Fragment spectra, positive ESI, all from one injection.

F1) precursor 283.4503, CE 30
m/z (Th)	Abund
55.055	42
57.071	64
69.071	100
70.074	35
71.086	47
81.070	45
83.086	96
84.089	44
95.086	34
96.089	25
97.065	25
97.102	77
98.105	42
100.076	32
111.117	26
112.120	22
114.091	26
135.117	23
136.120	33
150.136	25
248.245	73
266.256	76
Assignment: Low-mass fragments fit 83.086 C6H11+, 81.070 C6H9+, 71.086 C5H11+, 69.071 C5H9+. No formula scored well. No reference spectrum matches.

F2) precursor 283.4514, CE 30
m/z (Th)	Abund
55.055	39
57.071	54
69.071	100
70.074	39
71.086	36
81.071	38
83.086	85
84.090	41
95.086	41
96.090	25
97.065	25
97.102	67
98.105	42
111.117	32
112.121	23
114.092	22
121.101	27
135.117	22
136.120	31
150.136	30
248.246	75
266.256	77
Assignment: Low-mass fragments fit 83.086 C6H11+, 81.071 C6H9+. No formula scored well. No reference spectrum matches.

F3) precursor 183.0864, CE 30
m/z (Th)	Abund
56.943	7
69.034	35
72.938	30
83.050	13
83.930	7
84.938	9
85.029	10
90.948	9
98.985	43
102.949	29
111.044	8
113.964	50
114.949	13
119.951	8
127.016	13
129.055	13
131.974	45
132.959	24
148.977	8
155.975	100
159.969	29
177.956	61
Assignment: The ion is C6H15O6+. Some main peaks are unassigned, so the spectrum may be mixed.

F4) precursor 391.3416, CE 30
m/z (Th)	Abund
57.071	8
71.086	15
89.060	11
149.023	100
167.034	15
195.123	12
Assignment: Best ion formula, uncertain: C22H47O5+.

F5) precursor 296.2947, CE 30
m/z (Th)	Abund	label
55.055	3	C4H7+
62.055	1
63.001	1
69.070	3	C5H9+
74.072	2
80.948	5
83.086	4	C6H11+
88.076	5	C4H10NO+
90.977	3
101.871	1
102.092	6	C5H12NO+ (C14H26 lost)
103.090	1
217.905	2
218.869	2
238.805	2
249.823	1
275.874	2
296.294	100	precursor
Assignment: Best ion formula, uncertain: C19H38NO+.

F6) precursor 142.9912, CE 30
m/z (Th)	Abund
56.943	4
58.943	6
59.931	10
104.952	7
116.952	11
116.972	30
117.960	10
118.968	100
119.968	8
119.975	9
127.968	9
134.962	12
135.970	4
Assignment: Likely inorganic or metal-containing ion.

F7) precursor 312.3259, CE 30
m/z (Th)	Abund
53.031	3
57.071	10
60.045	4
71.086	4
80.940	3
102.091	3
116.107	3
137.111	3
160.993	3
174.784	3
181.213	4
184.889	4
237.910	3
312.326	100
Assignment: Best ion formula, uncertain: C20H42NO+.

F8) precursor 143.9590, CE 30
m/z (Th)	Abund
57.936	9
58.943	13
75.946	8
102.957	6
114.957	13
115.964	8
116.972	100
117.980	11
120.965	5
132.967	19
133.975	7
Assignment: Likely inorganic or metal-containing ion.

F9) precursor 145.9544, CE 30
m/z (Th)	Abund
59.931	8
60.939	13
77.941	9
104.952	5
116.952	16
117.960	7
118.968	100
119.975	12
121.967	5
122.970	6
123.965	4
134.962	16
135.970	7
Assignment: Likely inorganic or metal-containing ion.

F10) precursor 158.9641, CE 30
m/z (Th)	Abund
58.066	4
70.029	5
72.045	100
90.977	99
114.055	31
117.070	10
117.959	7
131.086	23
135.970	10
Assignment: No formula scored well. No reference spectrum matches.

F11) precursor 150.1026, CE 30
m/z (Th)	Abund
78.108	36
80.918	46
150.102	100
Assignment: The ion is C8H12N3+. This scan alone may not settle the call.
